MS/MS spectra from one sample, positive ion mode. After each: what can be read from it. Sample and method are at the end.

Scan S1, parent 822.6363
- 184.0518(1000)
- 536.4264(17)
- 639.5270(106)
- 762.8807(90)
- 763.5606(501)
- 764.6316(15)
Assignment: Likely the lipid PC O-40:5 (C48H88NO7P, [M+H]+). This scan alone may not settle the call. (p = 0.75). It comes off at 21.5 min.
Annotated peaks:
  m/z 763.5606 C45H80O7P+ (loss of C3H9N)

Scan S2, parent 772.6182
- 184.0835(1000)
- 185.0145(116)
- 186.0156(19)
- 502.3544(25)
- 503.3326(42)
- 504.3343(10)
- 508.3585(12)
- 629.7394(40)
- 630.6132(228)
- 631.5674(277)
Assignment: Ion formula probably C44H87NO7P+. This scan alone may not settle the call. Much of the strong signal is not assigned to this ion. It comes off at 21.5 min.

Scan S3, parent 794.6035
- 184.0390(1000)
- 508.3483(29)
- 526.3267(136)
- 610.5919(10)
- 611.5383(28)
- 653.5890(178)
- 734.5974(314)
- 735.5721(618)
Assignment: Ion formula probably C46H85NO7P+. This scan alone may not settle the call. (p = 0.71). It comes off at 21.4 min.
Annotated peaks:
  m/z 734.5974 C45H83O5P+•
  m/z 184.0390 C11H6NO2+

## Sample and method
Organism or sample type: Homo sapiens
Material: plasma
Extract: modified Folch chloroform/methanol
Method: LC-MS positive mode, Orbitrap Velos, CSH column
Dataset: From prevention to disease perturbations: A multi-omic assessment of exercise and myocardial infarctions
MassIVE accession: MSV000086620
